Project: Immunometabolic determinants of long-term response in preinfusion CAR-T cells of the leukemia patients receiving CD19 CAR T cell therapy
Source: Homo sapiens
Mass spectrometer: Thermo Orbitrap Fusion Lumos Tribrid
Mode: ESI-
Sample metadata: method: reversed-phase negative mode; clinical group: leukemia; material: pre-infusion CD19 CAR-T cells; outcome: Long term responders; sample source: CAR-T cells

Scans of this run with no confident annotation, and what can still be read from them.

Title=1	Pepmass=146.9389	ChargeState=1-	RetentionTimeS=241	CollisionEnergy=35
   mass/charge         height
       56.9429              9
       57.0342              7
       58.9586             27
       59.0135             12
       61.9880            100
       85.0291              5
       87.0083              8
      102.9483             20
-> Likely inorganic or metal-containing ion. This scan alone may not settle the call.

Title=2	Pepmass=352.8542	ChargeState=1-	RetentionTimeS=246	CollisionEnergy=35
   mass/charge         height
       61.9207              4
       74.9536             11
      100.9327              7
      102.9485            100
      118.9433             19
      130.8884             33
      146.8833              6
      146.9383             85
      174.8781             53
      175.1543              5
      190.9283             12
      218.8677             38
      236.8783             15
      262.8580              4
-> Likely inorganic or metal-containing ion.

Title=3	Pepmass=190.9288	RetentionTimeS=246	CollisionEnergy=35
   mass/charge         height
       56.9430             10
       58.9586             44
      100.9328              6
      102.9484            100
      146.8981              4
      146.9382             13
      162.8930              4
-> Likely inorganic or metal-containing ion.

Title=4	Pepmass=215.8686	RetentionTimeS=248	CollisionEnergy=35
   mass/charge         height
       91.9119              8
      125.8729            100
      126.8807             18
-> Likely inorganic or metal-containing ion.

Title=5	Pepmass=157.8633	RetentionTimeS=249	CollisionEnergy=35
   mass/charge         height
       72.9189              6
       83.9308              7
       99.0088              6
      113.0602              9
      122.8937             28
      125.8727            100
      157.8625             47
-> Unassigned.

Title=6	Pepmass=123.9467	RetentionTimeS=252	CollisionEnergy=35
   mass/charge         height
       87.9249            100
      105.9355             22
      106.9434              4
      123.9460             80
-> Likely inorganic or metal-containing ion.

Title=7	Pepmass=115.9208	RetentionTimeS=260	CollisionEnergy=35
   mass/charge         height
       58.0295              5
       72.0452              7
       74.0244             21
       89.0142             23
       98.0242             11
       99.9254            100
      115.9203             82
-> Unassigned.

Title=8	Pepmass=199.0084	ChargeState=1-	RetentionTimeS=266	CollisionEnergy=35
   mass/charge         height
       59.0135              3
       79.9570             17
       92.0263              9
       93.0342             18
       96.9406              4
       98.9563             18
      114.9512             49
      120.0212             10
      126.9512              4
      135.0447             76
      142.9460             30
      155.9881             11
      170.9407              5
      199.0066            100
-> C8H7O4S-; most likely C8H8O4S as [M-H]-. No structure assigned.

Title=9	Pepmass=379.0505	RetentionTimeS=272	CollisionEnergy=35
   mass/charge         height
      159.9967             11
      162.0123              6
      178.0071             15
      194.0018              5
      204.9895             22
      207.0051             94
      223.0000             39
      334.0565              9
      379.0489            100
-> Not annotated.

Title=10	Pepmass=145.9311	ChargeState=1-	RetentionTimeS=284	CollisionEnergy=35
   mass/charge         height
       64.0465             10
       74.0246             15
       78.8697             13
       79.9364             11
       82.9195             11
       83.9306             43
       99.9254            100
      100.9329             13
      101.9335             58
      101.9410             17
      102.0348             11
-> Likely inorganic or metal-containing ion.

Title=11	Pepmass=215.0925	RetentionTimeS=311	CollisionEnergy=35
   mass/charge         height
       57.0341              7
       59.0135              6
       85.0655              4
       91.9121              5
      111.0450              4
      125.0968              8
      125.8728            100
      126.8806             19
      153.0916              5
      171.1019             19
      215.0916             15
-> Tentative composition C10H15O5-. The call may need more than this one scan. Much of the strong signal is not assigned to this ion.

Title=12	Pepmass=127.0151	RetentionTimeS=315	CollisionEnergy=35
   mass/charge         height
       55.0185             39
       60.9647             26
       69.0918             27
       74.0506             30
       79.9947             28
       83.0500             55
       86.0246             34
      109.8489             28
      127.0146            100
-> Tentative composition C4H3N2O3-. The spectrum may be mixed.

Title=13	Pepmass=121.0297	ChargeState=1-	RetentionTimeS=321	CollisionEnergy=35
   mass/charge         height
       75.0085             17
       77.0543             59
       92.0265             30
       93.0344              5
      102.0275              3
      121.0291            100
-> Composition C7H5O2-; not identified further. The spectrum may be mixed.

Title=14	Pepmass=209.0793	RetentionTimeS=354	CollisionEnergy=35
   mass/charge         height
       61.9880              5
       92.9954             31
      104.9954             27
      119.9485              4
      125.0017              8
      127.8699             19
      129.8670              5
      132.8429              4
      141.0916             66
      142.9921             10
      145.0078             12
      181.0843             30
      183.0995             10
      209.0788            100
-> Tentative composition C9H14NaO4-. Another ion of the same compound would help confirm this.

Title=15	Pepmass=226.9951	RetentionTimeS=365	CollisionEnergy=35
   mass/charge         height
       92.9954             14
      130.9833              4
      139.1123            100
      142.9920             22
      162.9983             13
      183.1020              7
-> Composition C5H2F7O2-; not identified further. Much of the strong signal is not assigned to this ion. The spectrum may be mixed.

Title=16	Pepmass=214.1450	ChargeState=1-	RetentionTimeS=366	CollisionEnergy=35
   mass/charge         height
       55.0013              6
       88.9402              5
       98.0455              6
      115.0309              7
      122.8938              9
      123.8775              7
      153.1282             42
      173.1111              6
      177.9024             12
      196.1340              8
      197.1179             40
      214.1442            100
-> Composition C11H20NO3-; not identified further. This scan alone may not settle the call.

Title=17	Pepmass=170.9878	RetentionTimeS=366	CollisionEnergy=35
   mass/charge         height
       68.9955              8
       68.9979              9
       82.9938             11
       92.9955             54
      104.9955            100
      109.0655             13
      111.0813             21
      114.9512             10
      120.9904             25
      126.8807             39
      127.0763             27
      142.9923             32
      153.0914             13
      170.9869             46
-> Tentative composition C5F5O-.
Chance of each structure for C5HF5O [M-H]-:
  3,4,4,5,5-pentafluorocyclopent-2-en-1-one, O=C1C=C(F)C(F)(F)C1(F)F: 0.07
  2,3,4,5,6-pentafluoro-2H-pyran, FC1=C(F)C(F)=C(F)C(F)O1: 0.04
  O=C1C(F)=CC(F)(F)C1(F)F (in silico): 0.04
  not listed: 0.85

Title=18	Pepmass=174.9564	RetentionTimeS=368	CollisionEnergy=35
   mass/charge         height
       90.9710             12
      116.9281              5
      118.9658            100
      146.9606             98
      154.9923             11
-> Likely calcium adduct ion: CaC3H3O6-.

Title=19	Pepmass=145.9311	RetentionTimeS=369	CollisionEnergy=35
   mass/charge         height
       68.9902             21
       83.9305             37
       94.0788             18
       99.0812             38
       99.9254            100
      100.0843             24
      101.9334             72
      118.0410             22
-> Likely inorganic or metal-containing ion.

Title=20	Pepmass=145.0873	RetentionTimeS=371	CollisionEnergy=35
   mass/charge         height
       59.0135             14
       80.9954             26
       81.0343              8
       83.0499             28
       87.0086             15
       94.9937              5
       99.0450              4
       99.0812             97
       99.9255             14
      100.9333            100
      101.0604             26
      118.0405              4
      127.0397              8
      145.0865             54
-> Composition C7H13O3-; not identified further. The spectrum may be mixed.

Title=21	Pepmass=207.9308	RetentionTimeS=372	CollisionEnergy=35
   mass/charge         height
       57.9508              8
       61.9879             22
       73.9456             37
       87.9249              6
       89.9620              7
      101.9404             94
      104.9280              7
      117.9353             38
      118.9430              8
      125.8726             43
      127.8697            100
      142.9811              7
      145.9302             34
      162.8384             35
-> Likely inorganic or metal-containing ion.

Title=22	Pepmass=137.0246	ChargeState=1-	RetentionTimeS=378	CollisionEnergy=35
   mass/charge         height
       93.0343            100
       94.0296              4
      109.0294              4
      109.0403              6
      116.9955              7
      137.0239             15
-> Likely Salicylic acid, O=C(O)c1ccccc1O (C7H6O3, [M-H]-). The spectrum may be mixed.
Chance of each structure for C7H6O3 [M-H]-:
  Salicylic acid, O=C(O)c1ccccc1O: 0.71
  3-hydroxybenzoic acid, O=C(O)c1cccc(O)c1: 0.08
  4-oxocyclohexa-2,5-diene-1-carboxylic acid, O=C1C=CC(C(=O)O)C=C1: 0.06
  not listed: 0.15

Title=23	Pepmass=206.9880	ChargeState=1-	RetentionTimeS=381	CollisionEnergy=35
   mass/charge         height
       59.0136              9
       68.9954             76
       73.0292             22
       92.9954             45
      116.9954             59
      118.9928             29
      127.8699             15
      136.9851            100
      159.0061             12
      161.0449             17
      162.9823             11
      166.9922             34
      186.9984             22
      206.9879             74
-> Fragment formulas: 136.9851 C4F3O2-, 116.9954 C5F3-, 68.9954 CF3-. C5HF6O2-; most likely C5H2F6O2 as [M-H]-. No structure assigned.
Chance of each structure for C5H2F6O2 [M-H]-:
  Hexafluoroacetylacetone, O=C(CC(=O)C(F)(F)F)C(F)(F)F: 0.17
  1,1,1,5,5,5-hexafluoro-4-hydroxypent-3-en-2-one, O=C(C=C(O)C(F)(F)F)C(F)(F)F: 0.07
  not listed: 0.76

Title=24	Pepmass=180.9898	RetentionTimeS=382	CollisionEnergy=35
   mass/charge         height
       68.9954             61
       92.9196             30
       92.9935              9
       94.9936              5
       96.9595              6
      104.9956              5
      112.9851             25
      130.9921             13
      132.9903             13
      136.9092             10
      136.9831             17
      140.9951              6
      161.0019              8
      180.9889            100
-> Composition C4F7-; not identified further. Another ion of the same compound would help confirm this.

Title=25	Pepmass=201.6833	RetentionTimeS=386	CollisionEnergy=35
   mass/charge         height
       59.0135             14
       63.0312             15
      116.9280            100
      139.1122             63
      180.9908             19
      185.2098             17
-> No confident match or formula. The spectrum may be mixed.

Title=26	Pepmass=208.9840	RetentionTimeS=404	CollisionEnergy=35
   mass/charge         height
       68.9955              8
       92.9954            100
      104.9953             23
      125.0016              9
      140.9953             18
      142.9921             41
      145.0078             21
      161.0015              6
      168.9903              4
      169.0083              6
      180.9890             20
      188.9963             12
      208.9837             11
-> C5F7O-; most likely C5HF7O as [M-H]-. No structure assigned.

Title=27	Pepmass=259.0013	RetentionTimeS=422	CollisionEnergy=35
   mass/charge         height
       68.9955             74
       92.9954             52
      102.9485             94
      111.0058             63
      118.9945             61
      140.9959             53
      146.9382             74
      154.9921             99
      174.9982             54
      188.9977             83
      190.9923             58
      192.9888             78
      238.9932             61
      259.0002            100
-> Precursor loses HF to 238.9932.

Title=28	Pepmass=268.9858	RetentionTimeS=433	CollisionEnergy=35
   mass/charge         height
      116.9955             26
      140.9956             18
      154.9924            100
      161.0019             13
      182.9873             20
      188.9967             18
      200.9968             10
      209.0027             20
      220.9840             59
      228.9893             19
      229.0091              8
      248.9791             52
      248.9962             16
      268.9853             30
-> Precursor loses HF to 248.9791.

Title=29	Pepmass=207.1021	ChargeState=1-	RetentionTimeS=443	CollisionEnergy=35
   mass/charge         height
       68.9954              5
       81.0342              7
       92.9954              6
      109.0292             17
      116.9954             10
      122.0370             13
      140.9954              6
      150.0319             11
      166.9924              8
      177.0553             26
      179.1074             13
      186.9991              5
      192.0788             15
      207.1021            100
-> Assigned ions: 179.1074 C11H15O2-, 177.0553 C10H9O3-, 109.0292 C6H5O2-, 81.0342 C5H5O-. Tentative composition C12H15O3-.
